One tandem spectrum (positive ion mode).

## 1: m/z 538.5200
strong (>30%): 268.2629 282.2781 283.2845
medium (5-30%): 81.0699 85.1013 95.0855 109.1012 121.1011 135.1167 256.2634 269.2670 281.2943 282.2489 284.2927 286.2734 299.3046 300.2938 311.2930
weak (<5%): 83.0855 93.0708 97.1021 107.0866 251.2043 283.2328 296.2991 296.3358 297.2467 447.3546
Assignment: Ion C34H68NO3+, likely [M+H]+ of C34H67NO3; structure open. This scan alone may not settle the call. Estimated probability 0.91. Retention 9.2 min.
Ranked candidates for C34H67NO3 [M+H]+: 0.23 2-(hexadecanoylamino)ethyl hexadecanoate, CCCCCCCCCCCCCCCC(=O)NCCOC(=O)CCCCCCCCCCCCCCC; 0.06 N-hexadecanoyl-N-(2-hydroxyethyl)hexadecanamide, CCCCCCCCCCCCCCCC(=O)N(CCO)C(=O)CCCCCCCCCCCCCCC; 0.71 not listed
Annotated peaks: m/z 81.0699 C6H9+; m/z 83.0855 C6H11+; m/z 85.1013 C6H13+; m/z 95.0855 C7H11+; m/z 109.1012 C8H13+; m/z 121.1011 C9H13+; m/z 135.1167 C10H15+; m/z 256.2634 C16H34NO+; m/z 268.2629 C17H34NO+; m/z 282.2781 C18H36NO+; m/z 286.2734 C17H36NO2+; m/z 311.2930 C20H39O2+

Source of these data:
The study covers: Homo sapiens, Propionibacterium acnes
Instrument: Q Exactive
Preparation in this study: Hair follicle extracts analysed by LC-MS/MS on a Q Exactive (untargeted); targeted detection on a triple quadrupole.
Data set: hair follicles propimycin detection
